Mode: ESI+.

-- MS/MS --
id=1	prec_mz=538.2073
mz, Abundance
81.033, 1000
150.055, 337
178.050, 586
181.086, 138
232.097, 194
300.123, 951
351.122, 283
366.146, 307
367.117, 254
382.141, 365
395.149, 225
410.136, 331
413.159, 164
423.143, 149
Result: Tentative formulas, best first: C29H32NO9+ (97% of fragment height). Under C29H32NO9+: fragments: 423.143 C24H23O7+, 413.159 C23H25O7+, 395.149 C23H23O6+, 367.117 C21H19O6+, 351.122 C21H19O5+, 300.123 C17H18NO4+, 232.097 C13H14NO3+, 181.086 C10H13O3+, 178.050 C9H8NO3+, 150.055 C8H8NO2+, 81.033 C5H5O+. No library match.

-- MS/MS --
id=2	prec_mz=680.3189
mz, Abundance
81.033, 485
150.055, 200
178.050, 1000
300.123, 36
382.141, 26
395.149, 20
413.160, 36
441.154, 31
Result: Small ions: 81.033 C5H5O+. Tentative formulas, best first: C36H46N3O10+ (100% of fragment height). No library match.

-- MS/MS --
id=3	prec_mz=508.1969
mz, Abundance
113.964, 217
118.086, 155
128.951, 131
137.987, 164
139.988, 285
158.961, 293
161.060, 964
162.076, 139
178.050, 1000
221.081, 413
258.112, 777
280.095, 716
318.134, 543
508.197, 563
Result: Small ions: 162.076 C6H12NO4+, 118.086 C5H12NO2+. Formula: undetermined. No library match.

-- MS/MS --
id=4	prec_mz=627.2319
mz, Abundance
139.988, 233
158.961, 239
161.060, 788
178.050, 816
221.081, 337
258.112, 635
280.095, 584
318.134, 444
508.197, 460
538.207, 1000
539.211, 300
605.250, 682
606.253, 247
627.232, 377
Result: Likely formula C33H36N2O9 ([M+Na]+, ion C33H36N2NaO9+). A better scan would help confirm this. Confidence 0.90.
Assigned peaks: 161.060 = C10H9O2+; 178.050 = C9H8NO3+; 221.081 = C12H13O4+; 258.112 = C15H16NO3+; 280.095 = C15H15NNaO3+; 318.134 = C17H20NO5+; 508.197 = C28H30NO8+; 538.207 = C29H32NO9+; 627.232 = C33H36N2NaO9+ precursor
Chance of each structure for C33H36N2O9 [M+Na]+: COc1ccc(C2C(C(=O)N3CCC=CC3=O)C(c3cc(OC)c(OC)c(OC)c3)C2C(=O)N2CCC=CC2=O)cc1OC 0.23; COc1ccc(C2C(C(=O)N3CCC=CC3=O)C(C(=O)N3CCC=CC3=O)C2c2cc(OC)c(OC)c(OC)c2)cc1OC 0.13; something else 0.64

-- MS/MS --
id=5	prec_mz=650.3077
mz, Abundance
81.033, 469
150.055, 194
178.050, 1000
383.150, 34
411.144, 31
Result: Small ions: 81.033 C5H5O+. Tentative formulas, best first: C35H44N3O9+ (100% of fragment height); C31H50NNaO10P+ (100% of fragment height). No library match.

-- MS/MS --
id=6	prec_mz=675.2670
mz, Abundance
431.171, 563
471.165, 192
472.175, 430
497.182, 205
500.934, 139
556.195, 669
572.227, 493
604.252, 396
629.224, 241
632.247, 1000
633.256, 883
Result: Losses from the precursor: C2H6O to 629.224. Tentative formulas, best first: C35H39N4O10+ (95% of fragment height). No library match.

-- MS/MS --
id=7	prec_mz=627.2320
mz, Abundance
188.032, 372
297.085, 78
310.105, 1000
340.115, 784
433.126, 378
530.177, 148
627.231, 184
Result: Tentatively COc1ccc(C2C(C(=O)N3CCC=CC3=O)C(c3cc(OC)c(OC)c(OC)c3)C2C(=O)N2CCC=CC2=O)cc1OC (C33H36N2O9, [M+Na]+). Likely class: Benzene and substituted derivatives. Confidence 0.61.
Assigned peaks: 188.032 = C8H7NNaO3+; 310.105 = C16H17NNaO4+; 340.115 = C17H19NNaO5+; 433.126 = C23H22NaO7+; 530.177 = C28H29NNaO8+; 627.231 = C33H36N2NaO9+ precursor
Chance of each structure for C33H36N2O9 [M+Na]+: COc1ccc(C2C(C(=O)N3CCC=CC3=O)C(c3cc(OC)c(OC)c(OC)c3)C2C(=O)N2CCC=CC2=O)cc1OC 0.61; something else 0.39

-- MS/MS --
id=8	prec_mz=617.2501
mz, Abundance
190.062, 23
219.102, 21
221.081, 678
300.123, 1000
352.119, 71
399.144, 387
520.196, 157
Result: Ion formula probably C34H37N2O9+. Confidence 0.50.
Assigned peaks: 221.081 = C12H13O4+; 300.123 = C17H18NO4+; 399.144 = C22H23O7+; 520.196 = C29H30NO8+

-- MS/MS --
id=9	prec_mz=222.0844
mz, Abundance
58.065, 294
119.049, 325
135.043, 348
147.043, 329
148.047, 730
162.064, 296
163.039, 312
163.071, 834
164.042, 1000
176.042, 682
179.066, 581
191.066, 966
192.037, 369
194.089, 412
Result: The ion is C12H13O4+. The selected precursor is its M+1 isotope peak.

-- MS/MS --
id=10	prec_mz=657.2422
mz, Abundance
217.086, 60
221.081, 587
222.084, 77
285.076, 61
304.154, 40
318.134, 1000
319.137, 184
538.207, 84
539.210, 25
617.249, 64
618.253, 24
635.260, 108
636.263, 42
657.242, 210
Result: Ion formula probably C34H38N2NaO10+. Likely class: Phenol ethers. A better scan would help confirm this. Confidence 0.75.
Assigned peaks: 217.086 = C13H13O3+; 221.081 = C12H13O4+; 285.076 = C16H13O5+; 318.134 = C17H20NO5+; 538.207 = C29H32NO9+; 617.249 = C34H37N2O9+; 657.242 = C34H38N2NaO10+ precursor

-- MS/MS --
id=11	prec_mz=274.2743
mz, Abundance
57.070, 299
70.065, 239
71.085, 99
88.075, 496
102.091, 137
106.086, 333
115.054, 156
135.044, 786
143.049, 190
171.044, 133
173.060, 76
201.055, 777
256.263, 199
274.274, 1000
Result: The ion is C16H36NO2+.

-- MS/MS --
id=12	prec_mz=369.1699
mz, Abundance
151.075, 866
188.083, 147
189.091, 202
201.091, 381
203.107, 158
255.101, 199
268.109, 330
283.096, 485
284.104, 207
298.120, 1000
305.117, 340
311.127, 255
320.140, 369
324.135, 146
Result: Tentatively eudesmin, COc1ccc(C2OCC3C(c4ccc(OC)c(OC)c4)OCC23)cc1OC (C22H26O6, [M+H-H2O]+). Likely class: Furanoid lignans. Confidence 0.55.
Assigned peaks: 151.075 = C9H11O2+; 188.083 = C12H12O2+•; 189.091 = C12H13O2+; 201.091 = C13H13O2+; 203.107 = C13H15O2+; 255.101 = C16H15O3+; 268.109 = C17H16O3+•; 283.096 = C17H15O4+; 284.104 = C17H16O4+•; 298.120 = C18H18O4+•; 305.117 = C20H17O3+; 311.127 = C19H19O4+; 320.140 = C21H20O3+•; 324.135 = C20H20O4+•
Chance of each structure for C22H26O6 [M+H-H2O]+: eudesmin, COc1ccc(C2OCC3C(c4ccc(OC)c(OC)c4)OCC23)cc1OC 0.55; something else 0.45

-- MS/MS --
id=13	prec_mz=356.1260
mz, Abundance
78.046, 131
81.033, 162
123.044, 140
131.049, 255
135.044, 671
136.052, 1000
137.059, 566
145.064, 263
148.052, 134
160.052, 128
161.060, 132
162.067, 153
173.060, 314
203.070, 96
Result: Tentative formulas, best first: C16H23NO6P+ (100% of fragment height). Under C16H23NO6P+: assigned ions: 203.070 C12H11O3+, 173.060 C11H9O2+, 161.060 C10H9O2+, 145.064 C10H9O+, 137.059 C8H9O2+, 135.044 C8H7O2+, 131.049 C9H7O+, 123.044 C7H7O2+, 81.033 C5H5O+. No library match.

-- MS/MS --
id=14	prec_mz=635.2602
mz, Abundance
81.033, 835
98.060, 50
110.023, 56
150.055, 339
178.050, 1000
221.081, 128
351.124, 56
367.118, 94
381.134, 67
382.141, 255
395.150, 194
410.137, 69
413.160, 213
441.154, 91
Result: Ion formula probably C34H39N2O10+. Confidence 0.52.
Assigned peaks: 81.033 = C5H5O+; 98.060 = C5H8NO+; 110.023 = C5H4NO2+; 150.055 = C8H8NO2+; 178.050 = C9H8NO3+; 221.081 = C12H13O4+; 381.134 = C22H21O6+; 382.141 = C22H22O6+•; 395.150 = C26H21NO3+•; 413.160 = C23H25O7+; 441.154 = C24H25O8+
Chance of each structure for C34H38N2O10 [M+H]+: Piplartine-dimer A, COc1cc(C2C(C(=O)N3CCC=CC3=O)C(c3cc(OC)c(OC)c(OC)c3)C2C(=O)N2CCC=CC2=O)cc(OC)c1OC 0.28; COc1cc(C2C(C(=O)N3CCC=CC3=O)C(C(=O)N3CCC=CC3=O)C2c2cc(OC)c(OC)c(OC)c2)cc(OC)c1OC 0.07; something else 0.65

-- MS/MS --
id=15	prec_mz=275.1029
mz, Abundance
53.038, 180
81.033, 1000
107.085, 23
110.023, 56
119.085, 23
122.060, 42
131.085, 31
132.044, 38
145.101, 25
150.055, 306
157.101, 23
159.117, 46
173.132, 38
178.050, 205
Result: Likely formula C14H14N2O4 ([M+H]+, ion C14H15N2O4+). Confidence 0.88.
Assigned peaks: 53.038 = C4H5+; 81.033 = C5H5O+; 110.023 = C5H4NO2+; 122.060 = C7H8NO+; 150.055 = C8H8NO2+; 159.117 = C12H15+; 178.050 = C9H8NO3+

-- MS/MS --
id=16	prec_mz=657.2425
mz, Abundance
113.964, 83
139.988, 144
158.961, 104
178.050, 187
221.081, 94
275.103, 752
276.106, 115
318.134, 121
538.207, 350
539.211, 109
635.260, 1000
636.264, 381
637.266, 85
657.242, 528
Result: Ion formula probably C34H38N2NaO10+. Another ion of the same compound would help confirm this.

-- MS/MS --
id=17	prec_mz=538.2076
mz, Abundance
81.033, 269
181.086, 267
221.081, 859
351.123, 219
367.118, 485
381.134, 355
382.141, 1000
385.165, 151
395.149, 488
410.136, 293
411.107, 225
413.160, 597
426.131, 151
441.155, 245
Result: Likely formula C29H31NO9 ([M+H]+, ion C29H32NO9+). Confidence 0.78.
Assigned peaks: 81.033 = C5H5O+; 181.086 = C10H13O3+; 221.081 = C12H13O4+; 367.118 = C21H19O6+; 382.141 = C22H22O6+•; 385.165 = C22H25O6+; 395.149 = C23H23O6+; 410.136 = C23H22O7+•; 411.107 = C22H19O8+; 413.160 = C23H25O7+; 426.131 = C23H22O8+•; 441.155 = C24H25O8+

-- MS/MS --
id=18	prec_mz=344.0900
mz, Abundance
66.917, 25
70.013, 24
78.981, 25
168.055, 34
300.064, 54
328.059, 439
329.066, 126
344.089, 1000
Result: Tentative formulas, best first: C15H19ClNO6+ (75% of fragment height). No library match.

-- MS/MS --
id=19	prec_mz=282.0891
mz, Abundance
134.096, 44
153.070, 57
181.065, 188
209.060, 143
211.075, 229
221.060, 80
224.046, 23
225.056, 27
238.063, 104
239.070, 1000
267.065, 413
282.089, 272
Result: Tentative formulas, best first: C14H17ClNO3+ (83% of fragment height); C13H17NO4P+ (88% of fragment height). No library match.

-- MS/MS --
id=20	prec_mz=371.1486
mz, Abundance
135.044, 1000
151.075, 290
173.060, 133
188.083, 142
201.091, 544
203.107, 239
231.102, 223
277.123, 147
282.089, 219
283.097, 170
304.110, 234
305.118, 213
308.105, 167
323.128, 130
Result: Tentatively Planinin, COc1ccc(C2OCC3C(c4ccc5c(c4)OCO5)OCC23)cc1OC (C21H22O6, [M+H]+). Confidence 0.65.
Assigned peaks: 135.044 = C8H7O2+; 151.075 = C9H11O2+; 173.060 = C11H9O2+; 188.083 = C12H12O2+•; 201.091 = C13H13O2+; 203.107 = C13H15O2+; 231.102 = C14H15O3+
Chance of each structure for C21H22O6 [M+H]+: Planinin, COc1ccc(C2OCC3C(c4ccc5c(c4)OCO5)OCC23)cc1OC 0.65; something else 0.35

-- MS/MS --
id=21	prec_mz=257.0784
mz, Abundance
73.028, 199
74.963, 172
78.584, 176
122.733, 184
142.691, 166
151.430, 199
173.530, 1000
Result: The ion is C13H14NaO4+. Another ion of the same compound would help confirm this. Some main peaks are unassigned, so the spectrum may be mixed.

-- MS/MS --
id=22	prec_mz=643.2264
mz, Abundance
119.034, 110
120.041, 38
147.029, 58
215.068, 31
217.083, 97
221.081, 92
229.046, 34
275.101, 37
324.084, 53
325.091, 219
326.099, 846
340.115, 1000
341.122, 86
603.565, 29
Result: Small ions: 147.029 C5H7O5+, 119.034 C4H7O4+. Formula: undetermined. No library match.

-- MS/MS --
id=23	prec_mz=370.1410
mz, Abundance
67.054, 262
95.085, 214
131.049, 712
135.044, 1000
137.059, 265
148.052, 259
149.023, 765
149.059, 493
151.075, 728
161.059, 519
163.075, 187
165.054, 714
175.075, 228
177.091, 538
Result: Likely calcium adduct ion: CaC15H26N2O6+. Confidence 0.59.

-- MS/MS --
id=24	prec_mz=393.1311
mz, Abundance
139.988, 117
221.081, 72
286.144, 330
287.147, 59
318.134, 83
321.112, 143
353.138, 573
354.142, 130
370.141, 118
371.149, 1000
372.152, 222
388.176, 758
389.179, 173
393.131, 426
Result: Ion formula probably C21H22NaO6+. Some main peaks are unassigned, so the spectrum may be mixed.

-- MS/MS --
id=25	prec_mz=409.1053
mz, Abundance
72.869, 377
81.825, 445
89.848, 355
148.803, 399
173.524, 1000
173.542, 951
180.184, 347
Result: The ion is C21H22KO6+. Another ion of the same compound would help confirm this. Some main peaks are unassigned, so the spectrum may be mixed.

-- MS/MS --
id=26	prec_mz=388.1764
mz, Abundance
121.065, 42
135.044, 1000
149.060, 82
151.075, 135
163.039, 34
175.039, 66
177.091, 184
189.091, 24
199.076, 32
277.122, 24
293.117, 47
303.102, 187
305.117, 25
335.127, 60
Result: Tentatively Kusunokinin, COc1ccc(CC2COC(=O)C2Cc2ccc3c(c2)OCO3)cc1OC (C21H22O6, [M+NH4]+). Likely class: Furanoid lignans. Confidence 0.54.
Assigned peaks: 121.065 = C8H9O+; 135.044 = C8H7O2+; 149.060 = C9H9O2+; 151.075 = C9H11O2+; 175.039 = C10H7O3+; 177.091 = C11H13O2+; 293.117 = C19H17O3+; 303.102 = C20H15O3+; 335.127 = C21H19O4+
Chance of each structure for C21H22O6 [M+NH4]+: Kusunokinin, COc1ccc(CC2COC(=O)C2Cc2ccc3c(c2)OCO3)cc1OC 0.54; something else 0.46

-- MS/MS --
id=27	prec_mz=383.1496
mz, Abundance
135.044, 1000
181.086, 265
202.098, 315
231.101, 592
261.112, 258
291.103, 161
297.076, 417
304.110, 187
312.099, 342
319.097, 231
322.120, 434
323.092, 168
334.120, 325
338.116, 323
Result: Likely aschantin, COc1cc(C2OCC3C(c4ccc5c(c4)OCO5)OCC23)cc(OC)c1OC or a close isomer (C22H24O7, [M+H-H2O]+). Confidence 0.77.
Assigned peaks: 135.044 = C8H7O2+; 181.086 = C10H13O3+; 202.098 = C13H14O2+•; 231.101 = C14H15O3+; 261.112 = C15H17O4+; 297.076 = C17H13O5+; 304.110 = C20H16O3+•; 312.099 = C18H16O5+•; 322.120 = C20H18O4+•; 323.092 = C19H15O5+; 334.120 = C21H18O4+•
Chance of each structure for C22H24O7 [M+H-H2O]+: aschantin, COc1cc(C2OCC3C(c4ccc5c(c4)OCO5)OCC23)cc(OC)c1OC 0.49; something else 0.51

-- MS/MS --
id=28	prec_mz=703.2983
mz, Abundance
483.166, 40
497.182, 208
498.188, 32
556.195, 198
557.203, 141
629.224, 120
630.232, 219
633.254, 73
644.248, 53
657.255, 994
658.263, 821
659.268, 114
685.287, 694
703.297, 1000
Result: Losses from the precursor: H2O to 685.287, C2H6O to 657.255. Tentative formulas, best first: C37H43N4O10+ (98% of fragment height). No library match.

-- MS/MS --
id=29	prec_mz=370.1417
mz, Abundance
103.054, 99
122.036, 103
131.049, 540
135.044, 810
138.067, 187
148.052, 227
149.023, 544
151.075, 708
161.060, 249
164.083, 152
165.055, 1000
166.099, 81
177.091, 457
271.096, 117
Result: Likely calcium adduct ion: CaC15H26N2O6+. Confidence 0.59.
